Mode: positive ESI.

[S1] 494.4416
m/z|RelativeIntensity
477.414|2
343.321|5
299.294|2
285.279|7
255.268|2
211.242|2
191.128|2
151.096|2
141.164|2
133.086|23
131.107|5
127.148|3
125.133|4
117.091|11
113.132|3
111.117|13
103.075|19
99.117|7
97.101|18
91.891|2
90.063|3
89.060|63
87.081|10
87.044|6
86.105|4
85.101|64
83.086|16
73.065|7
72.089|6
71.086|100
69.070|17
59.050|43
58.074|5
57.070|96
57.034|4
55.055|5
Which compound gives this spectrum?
[M+NH4]+ of C27H56O6; a weak lead is CCCCCCCCCCCCCCCCCOCCOCCOCCOCCOCCO or something close to it. It comes off at 7.2 min.
Annotated peaks: 131.107 = C7H15O2+; 125.133 = C9H17+; 117.091 = C6H13O2+; 111.117 = C8H15+; 103.075 = C5H11O2+; 99.117 = C7H15+; 97.101 = C7H13+; 87.081 = C5H11O+; 87.044 = C4H7O2+; 85.101 = C6H13+; 83.086 = C6H11+; 73.065 = C4H9O+; 71.086 = C5H11+; 69.070 = C5H9+; 59.050 = C3H7O+; 57.070 = C4H9+; 55.055 = C4H7+
Possible structures for C27H56O6 [M+NH4]+ (probability): CCCCCCCCCCCCCCCCCOCCOCCOCCOCCOCCO (0.08); CCCCCCCCCCCCCCOCC(C)OCC(C)OCC(C)OCCOCCO (0.03); something else (0.89)

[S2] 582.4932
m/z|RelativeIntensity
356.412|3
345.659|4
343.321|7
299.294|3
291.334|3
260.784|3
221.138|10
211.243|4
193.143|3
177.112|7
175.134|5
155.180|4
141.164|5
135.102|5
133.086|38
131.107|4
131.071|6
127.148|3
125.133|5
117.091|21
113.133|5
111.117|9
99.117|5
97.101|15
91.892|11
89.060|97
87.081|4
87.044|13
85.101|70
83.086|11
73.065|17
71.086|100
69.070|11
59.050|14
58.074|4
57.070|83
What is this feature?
Ion C31H68NO8+, likely [M+NH4]+ of C31H64O8; structure open. It comes off at 7.2 min.
Annotated peaks: 175.134 = C9H19O3+; 141.164 = C10H21+; 135.102 = C6H15O3+; 131.071 = C6H11O3+; 125.133 = C9H17+; 117.091 = C6H13O2+; 113.133 = C8H17+; 111.117 = C8H15+; 99.117 = C7H15+; 97.101 = C7H13+; 87.044 = C4H7O2+; 85.101 = C6H13+; 83.086 = C6H11+; 73.065 = C4H9O+; 71.086 = C5H11+; 69.070 = C5H9+; 59.050 = C3H7O+; 57.070 = C4H9+
Possible structures for C31H64O8 [M+NH4]+ (probability): CCCCCCCCCCCCOCC(C)OCC(C)OCC(C)OCC(C)OCC(C)OCCOCCO (0.09); CCCCCCCCCCCCCOCC(C)OCC(C)OCC(C)OCC(C)OCCOCCOCCO (0.04); something else (0.87)

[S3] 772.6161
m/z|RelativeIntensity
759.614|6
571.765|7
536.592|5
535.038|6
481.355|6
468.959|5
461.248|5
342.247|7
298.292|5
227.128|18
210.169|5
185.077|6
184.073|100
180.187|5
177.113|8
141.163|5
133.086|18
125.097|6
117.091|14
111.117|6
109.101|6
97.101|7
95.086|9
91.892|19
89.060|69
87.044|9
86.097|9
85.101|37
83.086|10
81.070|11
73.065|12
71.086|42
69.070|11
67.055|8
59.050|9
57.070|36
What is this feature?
Low-mass fragments fit 133.086 C6H13O3+, 125.097 C8H13O+, 117.091 C6H13O2+, 111.117 C8H15+, 109.101 C8H13+, 97.101 C7H13+, 95.086 C7H11+, 89.060 C4H9O2+, 87.044 C4H7O2+, 86.097 C5H12N+, 85.101 C6H13+, 83.086 C6H11+, 81.070 C6H9+, 73.065 C4H9O+, 71.086 C5H11+, 69.070 C5H9+, 67.055 C5H7+, 59.050 C3H7O+, 57.070 C4H9+. Commonly read as 133.086 (polyethylene glycol unit), 89.060 (polyethylene glycol unit), though other structures fit. It comes off at 7.2 min.

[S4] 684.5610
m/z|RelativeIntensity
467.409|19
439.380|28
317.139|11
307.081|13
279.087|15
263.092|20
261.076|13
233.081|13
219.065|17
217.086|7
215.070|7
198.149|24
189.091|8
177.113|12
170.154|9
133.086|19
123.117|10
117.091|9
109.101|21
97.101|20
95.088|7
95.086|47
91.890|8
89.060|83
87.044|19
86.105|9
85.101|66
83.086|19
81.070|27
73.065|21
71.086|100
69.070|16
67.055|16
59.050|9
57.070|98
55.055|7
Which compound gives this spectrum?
Ion formula probably C36H78NO10+. It comes off at 7.2 min.
Annotated peaks: 217.086 = C13H13O3+; 198.149 = C11H20NO2+; 189.091 = C12H13O2+; 170.154 = C10H20NO+; 123.117 = C9H15+; 117.091 = C6H13O2+; 109.101 = C8H13+; 97.101 = C7H13+; 95.086 = C7H11+; 87.044 = C4H7O2+; 85.101 = C6H13+; 83.086 = C6H11+; 81.070 = C6H9+; 73.065 = C4H9O+; 71.086 = C5H11+; 69.070 = C5H9+; 67.055 = C5H7+; 59.050 = C3H7O+; 57.070 = C4H9+; 55.055 = C4H7+

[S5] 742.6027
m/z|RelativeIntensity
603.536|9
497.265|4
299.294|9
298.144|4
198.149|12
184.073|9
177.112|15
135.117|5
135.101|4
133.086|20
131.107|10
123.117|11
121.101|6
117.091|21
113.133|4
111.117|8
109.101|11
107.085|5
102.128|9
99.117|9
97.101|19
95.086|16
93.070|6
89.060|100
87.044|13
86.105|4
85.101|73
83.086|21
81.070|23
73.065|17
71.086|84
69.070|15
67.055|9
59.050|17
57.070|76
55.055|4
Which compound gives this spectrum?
Ion C39H84NO11+, likely [M+NH4]+ of C39H80O11; structure open. It comes off at 7.3 min.
Annotated peaks: 299.294 = C19H39O2+; 198.149 = C11H20NO2+; 135.117 = C10H15+; 135.101 = C6H15O3+; 131.107 = C7H15O2+; 123.117 = C9H15+; 121.101 = C9H13+; 117.091 = C6H13O2+; 113.133 = C8H17+; 111.117 = C8H15+; 109.101 = C8H13+; 107.085 = C8H11+; 99.117 = C7H15+; 97.101 = C7H13+; 95.086 = C7H11+; 93.070 = C7H9+; 87.044 = C4H7O2+; 85.101 = C6H13+; 83.086 = C6H11+; 81.070 = C6H9+; 73.065 = C4H9O+; 71.086 = C5H11+; 69.070 = C5H9+; 67.055 = C5H7+; 59.050 = C3H7O+; 57.070 = C4H9+; 55.055 = C4H7+
Possible structures for C39H80O11 [M+NH4]+ (probability): CCCCCCCCCCCCOCCOCCOCCOCCOCCOCCOCCOCCOCCOCCOCCCCCCC (0.05); CCCCCCCCCCCCOCCOCCOCCOCC(C)OCC(C)OCC(C)OCC(C)OCC(C)OCC(C)OCC(C)O (in silico) (0.05); CCCCCCCCCCCCOCC(C)OCC(C)OCC(C)OCC(C)OCC(C)OCC(C)OCC(C)OCCOCCOCCO (in silico) (0.03); something else (0.87)

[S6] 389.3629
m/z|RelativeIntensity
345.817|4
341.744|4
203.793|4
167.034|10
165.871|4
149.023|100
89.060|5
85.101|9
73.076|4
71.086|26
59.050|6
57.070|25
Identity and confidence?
Ion formula C23H49O4+; adduct and structure open. Another ion of the same compound would help confirm this. It comes off at 7.4 min.

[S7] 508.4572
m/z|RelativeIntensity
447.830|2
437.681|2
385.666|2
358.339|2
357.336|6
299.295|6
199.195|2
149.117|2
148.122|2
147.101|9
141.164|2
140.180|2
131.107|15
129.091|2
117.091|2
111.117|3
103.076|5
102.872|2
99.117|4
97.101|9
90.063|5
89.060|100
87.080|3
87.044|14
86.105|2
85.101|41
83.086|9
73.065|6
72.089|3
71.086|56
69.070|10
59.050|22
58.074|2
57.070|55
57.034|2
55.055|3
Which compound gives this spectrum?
Ion C28H62NO6+, likely [M+NH4]+ of C28H58O6; structure open. Likely class: Organooxygen compounds. It comes off at 7.4 min.
Annotated peaks: 147.101 = C7H15O3+; 131.107 = C7H15O2+; 103.076 = C5H11O2+; 99.117 = C7H15+; 97.101 = C7H13+; 87.044 = C4H7O2+; 85.101 = C6H13+; 83.086 = C6H11+; 73.065 = C4H9O+; 71.086 = C5H11+; 69.070 = C5H9+; 59.050 = C3H7O+; 57.070 = C4H9+
Possible structures for C28H58O6 [M+NH4]+ (probability): 2-[2-[2-[2-(2-octadecoxyethoxy)ethoxy]ethoxy]ethoxy]ethanol, CCCCCCCCCCCCCCCCCCOCCOCCOCCOCCOCCO (0.49); something else (0.51)

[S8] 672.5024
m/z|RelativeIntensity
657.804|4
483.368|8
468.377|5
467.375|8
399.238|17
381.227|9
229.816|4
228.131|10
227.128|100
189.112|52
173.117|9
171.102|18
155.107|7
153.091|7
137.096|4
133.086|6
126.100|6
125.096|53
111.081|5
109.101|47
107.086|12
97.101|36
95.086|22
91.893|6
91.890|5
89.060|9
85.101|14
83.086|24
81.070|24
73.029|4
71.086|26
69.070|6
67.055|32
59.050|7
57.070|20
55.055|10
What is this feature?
Ion formula probably C37H70NO9+. It comes off at 7.4 min.
Annotated peaks: 483.368 = C28H51O6+; 467.375 = C28H51O5+; 399.238 = C21H35O7+; 227.128 = C12H19O4+; 189.112 = C9H17O4+; 173.117 = C9H17O3+; 171.102 = C9H15O3+; 155.107 = C9H15O2+; 153.091 = C9H13O2+; 137.096 = C9H13O+; 125.096 = C8H13O+; 111.081 = C7H11O+; 109.101 = C8H13+; 107.086 = C8H11+; 97.101 = C7H13+; 95.086 = C7H11+; 85.101 = C6H13+; 83.086 = C6H11+; 81.070 = C6H9+; 71.086 = C5H11+; 69.070 = C5H9+; 67.055 = C5H7+; 59.050 = C3H7O+; 57.070 = C4H9+; 55.055 = C4H7+

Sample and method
Source: Homo sapiens
Instrument: Q Exactive
Sample metadata: material: human milk
Keywords: Human milk, Breastmilk
